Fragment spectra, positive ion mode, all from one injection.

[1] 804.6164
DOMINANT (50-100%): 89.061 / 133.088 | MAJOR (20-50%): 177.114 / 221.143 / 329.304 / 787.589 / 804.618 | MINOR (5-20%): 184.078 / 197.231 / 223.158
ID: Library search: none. No formula scored well. Precursor loses NH3 to 787.589. Low-mass fragments fit 89.061 C4H9O2+. Commonly read as 89.061 (polyethylene glycol unit), though other structures fit. RT = 7.9 min

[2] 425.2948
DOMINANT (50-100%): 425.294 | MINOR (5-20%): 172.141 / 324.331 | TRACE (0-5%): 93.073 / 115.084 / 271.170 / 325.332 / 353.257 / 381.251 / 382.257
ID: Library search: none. No formula scored well. RT = 8.2 min

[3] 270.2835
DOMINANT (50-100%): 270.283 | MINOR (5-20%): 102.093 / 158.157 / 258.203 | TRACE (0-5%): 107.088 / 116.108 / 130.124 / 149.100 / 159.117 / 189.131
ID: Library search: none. No formula scored well. Low-mass fragments fit 130.124 C7H16NO+. RT = 8.0 min

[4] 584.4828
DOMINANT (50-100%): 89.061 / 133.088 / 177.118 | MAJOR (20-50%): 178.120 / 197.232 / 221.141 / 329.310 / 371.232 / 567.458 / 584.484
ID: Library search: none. No formula scored well. Precursor loses NH3 to 567.458. Low-mass fragments fit 89.061 C4H9O2+. Commonly read as 89.061 (polyethylene glycol unit), though other structures fit. RT = 8.0 min

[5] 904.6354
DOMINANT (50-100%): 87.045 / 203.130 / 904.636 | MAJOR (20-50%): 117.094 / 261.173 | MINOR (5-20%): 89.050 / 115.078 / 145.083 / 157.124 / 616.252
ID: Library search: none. No formula scored well. Low-mass fragments fit 87.045 C4H7O2+. RT = 8.0 min

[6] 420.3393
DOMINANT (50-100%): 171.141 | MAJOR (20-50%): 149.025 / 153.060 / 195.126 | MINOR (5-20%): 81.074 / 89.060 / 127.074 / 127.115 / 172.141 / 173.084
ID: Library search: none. No formula scored well. Low-mass fragments fit 89.060 C4H9O2+. RT = 8.2 min

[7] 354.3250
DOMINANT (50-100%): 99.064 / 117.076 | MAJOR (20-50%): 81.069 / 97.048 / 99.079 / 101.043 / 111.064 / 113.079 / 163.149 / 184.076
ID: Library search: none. No formula scored well. RT = 8.1 min

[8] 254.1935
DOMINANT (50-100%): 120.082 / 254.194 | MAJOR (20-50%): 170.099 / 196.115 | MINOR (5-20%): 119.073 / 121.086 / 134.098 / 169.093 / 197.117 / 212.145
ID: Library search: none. Formula candidates: C15H28NS+ 0.46. RT = 7.9 min

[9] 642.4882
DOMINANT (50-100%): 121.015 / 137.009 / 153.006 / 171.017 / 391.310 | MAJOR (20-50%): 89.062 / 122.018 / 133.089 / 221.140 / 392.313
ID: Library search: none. No formula scored well. RT = 7.9 min

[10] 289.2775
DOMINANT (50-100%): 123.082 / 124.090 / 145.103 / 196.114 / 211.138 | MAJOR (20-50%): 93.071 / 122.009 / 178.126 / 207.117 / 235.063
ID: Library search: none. No formula scored well. RT = 7.8 min

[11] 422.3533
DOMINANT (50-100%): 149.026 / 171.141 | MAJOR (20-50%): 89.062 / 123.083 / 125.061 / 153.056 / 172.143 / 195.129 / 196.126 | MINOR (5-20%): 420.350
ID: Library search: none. No formula scored well. RT = 8.2 min

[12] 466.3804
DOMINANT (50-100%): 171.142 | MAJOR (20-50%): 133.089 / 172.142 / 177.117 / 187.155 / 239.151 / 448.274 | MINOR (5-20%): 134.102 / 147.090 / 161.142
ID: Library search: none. No formula scored well. RT = 8.1 min

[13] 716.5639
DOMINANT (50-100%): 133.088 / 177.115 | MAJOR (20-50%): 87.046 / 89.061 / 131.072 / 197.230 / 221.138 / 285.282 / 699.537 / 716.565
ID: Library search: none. No formula scored well. Precursor loses NH3 to 699.537. Low-mass fragments fit 89.061 C4H9O2+. Commonly read as 89.061 (polyethylene glycol unit), though other structures fit. RT = 8.0 min

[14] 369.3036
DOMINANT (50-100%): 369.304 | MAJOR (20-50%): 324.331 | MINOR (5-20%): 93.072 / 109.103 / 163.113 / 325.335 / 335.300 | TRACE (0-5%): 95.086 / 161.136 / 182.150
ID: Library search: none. No formula scored well. Low-mass fragments fit 95.086 C7H11+. RT = 8.2 min

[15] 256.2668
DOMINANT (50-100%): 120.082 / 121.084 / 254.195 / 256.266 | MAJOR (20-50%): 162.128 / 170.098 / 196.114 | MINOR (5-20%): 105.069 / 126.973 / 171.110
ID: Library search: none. No formula scored well. RT = 7.9 min

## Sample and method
Mass spectrometer: maXis
Study design: Human breast milk was extracted with different solvents (methanol and ethanol at 50% and 80%) to compare extraction efficiency. Samples were analysed by C18 reversed-phase UHPLC-MS/MS in positive mode.
Sample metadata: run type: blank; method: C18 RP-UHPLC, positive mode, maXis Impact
Title: Breast Milk metabolomics - Solvent Screen - take 2
Keywords: human samples, breast milk
